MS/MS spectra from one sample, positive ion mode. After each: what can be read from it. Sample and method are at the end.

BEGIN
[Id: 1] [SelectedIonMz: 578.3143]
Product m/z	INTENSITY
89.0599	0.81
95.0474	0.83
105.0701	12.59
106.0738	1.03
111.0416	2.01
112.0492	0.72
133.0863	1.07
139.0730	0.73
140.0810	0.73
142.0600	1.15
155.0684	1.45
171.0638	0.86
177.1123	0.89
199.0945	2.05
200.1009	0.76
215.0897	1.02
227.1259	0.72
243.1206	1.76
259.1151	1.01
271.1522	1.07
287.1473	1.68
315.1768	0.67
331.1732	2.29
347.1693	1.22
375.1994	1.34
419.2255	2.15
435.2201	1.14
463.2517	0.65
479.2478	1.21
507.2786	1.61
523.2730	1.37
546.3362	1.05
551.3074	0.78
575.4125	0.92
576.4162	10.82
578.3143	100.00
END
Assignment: Fragments with one fitting formula: 133.0863 C6H13O3+, 105.0701 C8H9+, 89.0599 C4H9O2+. Formula: undetermined. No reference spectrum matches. RT = 17.8 min

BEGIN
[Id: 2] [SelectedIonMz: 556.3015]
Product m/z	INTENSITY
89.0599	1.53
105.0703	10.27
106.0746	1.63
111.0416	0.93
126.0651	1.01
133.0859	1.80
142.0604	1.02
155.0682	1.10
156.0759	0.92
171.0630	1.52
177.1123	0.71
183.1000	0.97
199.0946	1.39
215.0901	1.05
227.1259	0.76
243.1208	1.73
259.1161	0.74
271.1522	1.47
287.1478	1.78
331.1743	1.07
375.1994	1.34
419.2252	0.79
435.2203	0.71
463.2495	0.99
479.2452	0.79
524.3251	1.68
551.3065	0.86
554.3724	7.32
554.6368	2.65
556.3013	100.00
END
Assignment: Fragments with one fitting formula: 105.0703 C8H9+, 89.0599 C4H9O2+. Formula: undetermined. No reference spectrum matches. RT = 17.8 min

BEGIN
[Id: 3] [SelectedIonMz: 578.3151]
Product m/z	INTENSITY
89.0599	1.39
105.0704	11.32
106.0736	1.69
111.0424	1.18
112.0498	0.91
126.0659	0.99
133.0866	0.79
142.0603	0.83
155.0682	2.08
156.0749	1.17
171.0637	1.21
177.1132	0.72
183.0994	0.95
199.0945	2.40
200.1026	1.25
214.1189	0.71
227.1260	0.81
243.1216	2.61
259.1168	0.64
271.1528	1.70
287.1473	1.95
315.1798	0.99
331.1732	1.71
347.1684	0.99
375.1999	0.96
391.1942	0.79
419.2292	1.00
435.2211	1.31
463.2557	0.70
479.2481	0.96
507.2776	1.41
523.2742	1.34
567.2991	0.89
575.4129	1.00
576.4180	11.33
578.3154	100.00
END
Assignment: Fragments with one fitting formula: 133.0866 C6H13O3+, 126.0659 C5H8N3O+, 105.0704 C8H9+, 89.0599 C4H9O2+. Formula: undetermined. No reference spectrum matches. RT = 17.8 min

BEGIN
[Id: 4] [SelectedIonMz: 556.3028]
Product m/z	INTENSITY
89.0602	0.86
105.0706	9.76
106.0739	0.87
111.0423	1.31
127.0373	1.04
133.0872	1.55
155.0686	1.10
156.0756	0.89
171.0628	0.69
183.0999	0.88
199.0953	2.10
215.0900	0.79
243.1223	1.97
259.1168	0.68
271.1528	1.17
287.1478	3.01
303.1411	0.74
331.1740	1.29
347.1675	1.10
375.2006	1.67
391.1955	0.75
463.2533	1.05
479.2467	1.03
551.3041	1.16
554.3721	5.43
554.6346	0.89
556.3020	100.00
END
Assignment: Fragments with one fitting formula: 105.0706 C8H9+, 89.0602 C4H9O2+. Formula: undetermined. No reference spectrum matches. RT = 17.8 min

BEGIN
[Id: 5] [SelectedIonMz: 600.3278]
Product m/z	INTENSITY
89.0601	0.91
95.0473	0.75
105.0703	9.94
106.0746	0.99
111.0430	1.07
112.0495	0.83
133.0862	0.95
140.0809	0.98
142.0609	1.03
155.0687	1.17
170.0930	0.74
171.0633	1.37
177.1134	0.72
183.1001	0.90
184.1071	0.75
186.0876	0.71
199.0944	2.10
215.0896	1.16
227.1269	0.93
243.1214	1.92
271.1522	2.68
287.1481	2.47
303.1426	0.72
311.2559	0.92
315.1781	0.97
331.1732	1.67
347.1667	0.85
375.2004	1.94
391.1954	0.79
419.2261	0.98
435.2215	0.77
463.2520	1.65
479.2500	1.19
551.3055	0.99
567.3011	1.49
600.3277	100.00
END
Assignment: Fragments with one fitting formula: 170.0930 C7H12N3O2+, 142.0609 C5H8N3O2+, 105.0703 C8H9+, 89.0601 C4H9O2+. Formula: undetermined. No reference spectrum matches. RT = 17.8 min

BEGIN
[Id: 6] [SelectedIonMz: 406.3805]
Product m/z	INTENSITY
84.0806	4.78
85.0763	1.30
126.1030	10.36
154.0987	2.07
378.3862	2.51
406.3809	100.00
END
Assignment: Neutral losses: CO to 378.3862. Fragments with one fitting formula: 126.1030 C6H12N3+, 85.0763 C4H9N2+, 84.0806 C5H10N+. Tentative formulas, best first: C25H48N3O+ (score 0.84, explains 100%). The first would be C25H47N3O as [M+H]+. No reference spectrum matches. RT = 17.9 min

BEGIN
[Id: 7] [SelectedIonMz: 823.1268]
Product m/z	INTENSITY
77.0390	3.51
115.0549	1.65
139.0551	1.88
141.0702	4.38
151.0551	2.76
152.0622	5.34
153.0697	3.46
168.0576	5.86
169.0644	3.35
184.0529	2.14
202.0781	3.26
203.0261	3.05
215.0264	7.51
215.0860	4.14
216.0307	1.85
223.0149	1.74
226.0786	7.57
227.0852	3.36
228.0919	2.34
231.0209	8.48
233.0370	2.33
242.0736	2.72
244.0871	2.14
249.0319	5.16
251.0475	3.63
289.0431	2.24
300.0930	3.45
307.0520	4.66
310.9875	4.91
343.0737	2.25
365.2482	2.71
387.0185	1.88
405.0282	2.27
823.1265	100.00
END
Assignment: Fragments with one fitting formula: 141.0702 C11H9+, 115.0549 C9H7+, 77.0390 C6H5+. Formula: undetermined. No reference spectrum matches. RT = 18.5 min

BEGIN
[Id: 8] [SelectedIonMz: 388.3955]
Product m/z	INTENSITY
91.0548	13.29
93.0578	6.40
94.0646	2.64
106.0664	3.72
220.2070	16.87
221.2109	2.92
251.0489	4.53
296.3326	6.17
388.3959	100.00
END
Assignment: [M]+ of C27H50N; a weak lead is N-Benzyldimethylstearyl ammonium, CCCCCCCCCCCCCCCCCC[N+](C)(C)Cc1ccccc1 or something close to it. Estimated probability 0.54. RT = 18.8 min.
Chance of each structure for C27H50N [M]+: 25% N-Benzyldimethylstearyl ammonium, CCCCCCCCCCCCCCCCCC[N+](C)(C)Cc1ccccc1; 22% 3-decyl-1-dodecylpyridin-1-ium, CCCCCCCCCCCC[n+]1cccc(CCCCCCCCCC)c1; 12% 4-decyl-1-dodecylpyridin-1-ium, CCCCCCCCCCCC[n+]1ccc(CCCCCCCCCC)cc1; 41% other

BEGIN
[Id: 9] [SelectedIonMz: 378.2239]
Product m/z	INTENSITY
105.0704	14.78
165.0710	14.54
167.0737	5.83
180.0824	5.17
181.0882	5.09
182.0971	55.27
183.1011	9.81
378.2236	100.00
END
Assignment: Tentatively 4-(1-phenylethyl)-N-[4-(1-phenylethyl)phenyl]aniline, CC(c1ccccc1)c1ccc(Nc2ccc(C(C)c3ccccc3)cc2)cc1 (C28H27N, [M+H]+). Estimated probability 0.66. RT = 18.8 min.
Chance of each structure for C28H27N [M+H]+: 66% 4-(1-phenylethyl)-N-[4-(1-phenylethyl)phenyl]aniline, CC(c1ccccc1)c1ccc(Nc2ccc(C(C)c3ccccc3)cc2)cc1; 34% other

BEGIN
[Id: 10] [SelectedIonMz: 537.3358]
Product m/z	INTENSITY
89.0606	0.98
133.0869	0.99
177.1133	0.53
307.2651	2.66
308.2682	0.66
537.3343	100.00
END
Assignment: Fragments with one fitting formula: 133.0869 C6H13O3+, 89.0606 C4H9O2+. Formula: undetermined. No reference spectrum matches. RT = 19.0 min

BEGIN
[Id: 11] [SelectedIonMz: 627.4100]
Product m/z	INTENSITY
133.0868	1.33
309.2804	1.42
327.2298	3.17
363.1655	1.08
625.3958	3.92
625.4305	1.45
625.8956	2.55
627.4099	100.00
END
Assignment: Best ion formula, uncertain: C32H60NaO10+. This scan alone may not settle the call. RT = 19.6 min

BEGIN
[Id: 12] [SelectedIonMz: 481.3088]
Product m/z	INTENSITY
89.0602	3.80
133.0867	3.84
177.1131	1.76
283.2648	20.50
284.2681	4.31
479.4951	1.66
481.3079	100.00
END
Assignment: Fragments with one fitting formula: 133.0867 C6H13O3+, 89.0602 C4H9O2+. Formula: undetermined. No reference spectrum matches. RT = 19.8 min

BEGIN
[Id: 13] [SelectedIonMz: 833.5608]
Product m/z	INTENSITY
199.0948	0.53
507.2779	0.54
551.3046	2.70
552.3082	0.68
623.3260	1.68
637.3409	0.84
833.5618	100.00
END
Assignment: [M+Na]+ of C42H82O14; a weak lead is CCCCCCCCC=CCCCCCCCC(=O)OCCOCCOCCOCCOCCOCCOCCOCCOCCOCCOCCOCCO or something close to it. This ion alone may not settle the call. Estimated probability 0.56. RT = 19.9 min

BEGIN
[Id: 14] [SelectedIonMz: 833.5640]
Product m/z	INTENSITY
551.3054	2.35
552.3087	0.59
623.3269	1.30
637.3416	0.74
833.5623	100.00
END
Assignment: [M+Na]+ of C42H82O14; a weak lead is CCCCCCCCC=CCCCCCCCC(=O)OCCOCCOCCOCCOCCOCCOCCOCCOCCOCCOCCOCCO or something close to it. This ion alone may not settle the call. Estimated probability 0.54. RT = 20.0 min

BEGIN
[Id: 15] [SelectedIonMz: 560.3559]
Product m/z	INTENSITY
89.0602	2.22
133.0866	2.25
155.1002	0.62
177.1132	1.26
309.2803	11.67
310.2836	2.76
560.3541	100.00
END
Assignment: Fragments with one fitting formula: 133.0866 C6H13O3+, 89.0602 C4H9O2+. Formula: undetermined. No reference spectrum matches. RT = 20.0 min

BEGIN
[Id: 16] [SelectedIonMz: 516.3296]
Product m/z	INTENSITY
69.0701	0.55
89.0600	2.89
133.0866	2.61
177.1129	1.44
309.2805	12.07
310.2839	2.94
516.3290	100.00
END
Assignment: Fragments with one fitting formula: 133.0866 C6H13O3+, 89.0600 C4H9O2+. Formula: undetermined. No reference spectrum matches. RT = 20.0 min

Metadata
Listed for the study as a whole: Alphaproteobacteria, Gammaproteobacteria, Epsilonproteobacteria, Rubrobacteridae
MS platform: maXis
Study design: Sixty difficult-to-grow marine and terrestrial bacterial strains from four phyla were cultivated and their intracellular metabolomes profiled by LC-MS/MS. The aim was to compare metabolic potential across strains and phyla and pre-select promising producers of novel natural products. The design has one extract per strain and no treatment groups.
Method: C18 reversed phase, positive ESI, maXis QToF
Extract: acetone extract of biomass
Material: bacterial cells
Data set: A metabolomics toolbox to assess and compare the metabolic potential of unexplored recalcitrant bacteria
